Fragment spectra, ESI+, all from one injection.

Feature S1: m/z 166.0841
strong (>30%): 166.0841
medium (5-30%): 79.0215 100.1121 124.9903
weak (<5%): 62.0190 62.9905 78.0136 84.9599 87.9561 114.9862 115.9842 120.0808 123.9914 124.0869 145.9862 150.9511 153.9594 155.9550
By mass alone: 124.0869 C6H10N3+. Formula: undetermined. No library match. Observed at 0.5 min.

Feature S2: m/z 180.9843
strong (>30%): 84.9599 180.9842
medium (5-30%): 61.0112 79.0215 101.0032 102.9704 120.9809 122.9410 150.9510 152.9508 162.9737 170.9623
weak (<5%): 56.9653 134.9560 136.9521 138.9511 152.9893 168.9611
Reads as inorganic or metal-containing ion. Estimated probability 0.80. Observed at 0.5 min.

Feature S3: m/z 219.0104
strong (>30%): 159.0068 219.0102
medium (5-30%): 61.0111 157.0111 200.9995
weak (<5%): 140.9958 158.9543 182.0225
Ranked ion formulas (unconfirmed): C6H8ClN4OS+ (score 0.51, explains 75%). If right, neutral C6H7ClN4OS, [M+H]+. Under C6H8ClN4OS+: assigned ions: 200.9995 C6H6ClN4S+, 159.0068 C4H4ClN4O+, 61.0111 C2H5S+. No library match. Observed at 0.6 min.

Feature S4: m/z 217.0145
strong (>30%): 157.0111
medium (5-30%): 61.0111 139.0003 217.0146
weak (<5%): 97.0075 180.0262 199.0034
Best ion formula, uncertain: C6H10NaO5S+. This spectrum alone may not be enough to confirm it. Estimated probability 0.67. Observed at 0.8 min.

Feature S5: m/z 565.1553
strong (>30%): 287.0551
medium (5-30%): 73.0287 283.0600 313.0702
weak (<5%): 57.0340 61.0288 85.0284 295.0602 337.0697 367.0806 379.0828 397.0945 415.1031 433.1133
Fragments: 313.0702 C17H13O6+, 287.0551 C15H11O6+. [M+H]+ of C26H28O14; a weak lead is Kaempferol 3-xylosyl-(1->2)-rhamnoside, CC1OC(Oc2c(-c3ccc(O)cc3)oc3cc(O)cc(O)c3c2=O)C(OC2OCC(O)C(O)C2O)C(O)C1O or something close to it. Estimated probability 0.51. Observed at 0.8 min.

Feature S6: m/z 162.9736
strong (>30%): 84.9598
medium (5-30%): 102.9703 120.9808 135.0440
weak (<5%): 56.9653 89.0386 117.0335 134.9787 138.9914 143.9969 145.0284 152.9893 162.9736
Reads as inorganic or metal-containing ion. Estimated probability 0.80. Observed at 0.9 min.

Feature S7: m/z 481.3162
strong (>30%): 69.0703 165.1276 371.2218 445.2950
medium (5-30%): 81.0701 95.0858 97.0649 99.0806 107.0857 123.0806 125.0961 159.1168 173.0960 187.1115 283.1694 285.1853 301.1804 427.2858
Mass differences fit 2 H2O to 445.2950. Peaks explained: 445.2950 C27H41O5+, 165.1276 C11H17O+, 125.0961 C8H13O+, 99.0806 C6H11O+, 81.0701 C6H9+, 69.0703 C5H9+. [M+H]+ of C27H44O7, probably Ecdysterone, CC(C)(O)CCC(O)C(C)(O)C1CCC2(O)C3=CC(=O)C4CC(O)C(O)CC4(C)C3CCC12C. Estimated probability 0.74. Observed at 1.0 min.
Chance of each structure for C27H44O7 [M+H]+: Ecdysterone, CC(C)(O)CCC(O)C(C)(O)C1CCC2(O)C3=CC(=O)C4CC(O)C(O)CC4(C)C3CCC12C 0.74; CC(C)(O)CCC(O)C(C)(O)C1CCC(=O)C23CC(=O)C4CC(O)C(O)CC4(C)C2CCC13C 0.03; none of these 0.23

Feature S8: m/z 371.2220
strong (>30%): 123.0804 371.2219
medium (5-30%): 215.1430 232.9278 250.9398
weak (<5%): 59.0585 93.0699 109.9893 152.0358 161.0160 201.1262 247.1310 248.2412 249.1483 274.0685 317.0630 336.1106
By mass alone: 123.0804 C8H11O+, 93.0699 C7H9+. Ranked ion formulas (unconfirmed): C23H31O4+ (score 0.38, explains 39%). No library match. Observed at 1.0 min.

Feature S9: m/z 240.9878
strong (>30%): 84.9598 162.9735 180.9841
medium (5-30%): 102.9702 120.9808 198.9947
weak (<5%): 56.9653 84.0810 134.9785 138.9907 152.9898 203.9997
Reads as inorganic or metal-containing ion. Estimated probability 0.80. Observed at 1.8 min.

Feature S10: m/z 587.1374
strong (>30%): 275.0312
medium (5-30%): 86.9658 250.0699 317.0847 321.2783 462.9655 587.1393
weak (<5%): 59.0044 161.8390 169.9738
[M+Na]+ of C26H28O14; probably lucidin 3-O-beta-primveroside, O=C1c2ccccc2C(=O)c2c1cc(OC1OC(COC3OCC(O)C(O)C3O)C(O)C(O)C1O)c(CO)c2O or a near isomer. Estimated probability 0.77. Observed at 2.0 min.
Chance of each structure for C26H28O14 [M+Na]+: lucidin 3-O-beta-primveroside, O=C1c2ccccc2C(=O)c2c1cc(OC1OC(COC3OCC(O)C(O)C3O)C(O)C(O)C1O)c(CO)c2O 0.50; none of these 0.50

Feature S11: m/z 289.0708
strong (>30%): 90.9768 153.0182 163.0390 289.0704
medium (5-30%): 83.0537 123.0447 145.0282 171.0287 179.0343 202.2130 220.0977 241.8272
Fragment formulas: 171.0287 C7H7O5+, 163.0390 C9H7O3+, 153.0182 C7H5O4+, 145.0282 C9H5O2+. [M+H]+ of C15H12O6; probably Eriodictyol, O=C1CC(c2ccc(O)c(O)c2)Oc2cc(O)cc(O)c21 or a near isomer. Estimated probability 0.86. Observed at 2.2 min.
Chance of each structure for C15H12O6 [M+H]+: Eriodictyol, O=C1CC(c2ccc(O)c(O)c2)Oc2cc(O)cc(O)c21 0.23; 2',3,4,4',6'-pentahydroxychalcone, O=C(C=Cc1ccc(O)c(O)c1)c1c(O)cc(O)cc1O 0.22; none of these 0.55

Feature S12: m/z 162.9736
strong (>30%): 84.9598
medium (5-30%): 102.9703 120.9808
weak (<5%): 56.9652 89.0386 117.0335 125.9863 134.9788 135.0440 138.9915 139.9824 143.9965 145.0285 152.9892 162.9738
Reads as inorganic or metal-containing ion. Estimated probability 0.80. Observed at 2.2 min.

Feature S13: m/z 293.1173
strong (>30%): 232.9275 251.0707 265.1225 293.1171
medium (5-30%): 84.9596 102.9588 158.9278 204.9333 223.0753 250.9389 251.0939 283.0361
Mass differences fit CO to 265.1225, C3H6 to 251.0707. Assigned ions: 265.1225 C18H17O2+, 251.0707 C16H11O3+, 223.0753 C15H11O2+. Best ion formula, uncertain: C19H17O3+. Estimated probability 0.76. Observed at 2.4 min.

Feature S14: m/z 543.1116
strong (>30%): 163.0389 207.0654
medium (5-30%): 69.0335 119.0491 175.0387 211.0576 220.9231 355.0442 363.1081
Ranked ion formulas (unconfirmed): C24H24NaO13+ (score 0.80, explains 94%). If right, neutral C24H24O13, [M+Na]+. Under C24H24NaO13+: fragment formulas: 211.0576 C8H12NaO5+, 207.0654 C11H11O4+, 175.0387 C10H7O3+, 163.0389 C9H7O3+. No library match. Observed at 2.8 min.

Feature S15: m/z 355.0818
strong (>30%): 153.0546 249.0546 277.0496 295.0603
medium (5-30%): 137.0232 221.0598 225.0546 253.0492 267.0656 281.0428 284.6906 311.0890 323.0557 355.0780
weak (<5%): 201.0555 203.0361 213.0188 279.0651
Mass differences fit CH4O to 323.0557, C2H4O2 to 295.0603. Best ion formula, uncertain: C19H15O7+. Estimated probability 0.67. Observed at 3.3 min.

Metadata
Mass spectrometer: Q Exactive
Preparation in this study: Natural product library plates analysed by LC-MS/MS, Q Exactive, positive ionisation mode.
Material: natural product library plate
Method: Q Exactive, positive mode
Project: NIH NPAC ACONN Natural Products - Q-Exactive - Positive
Tags: Natural Products
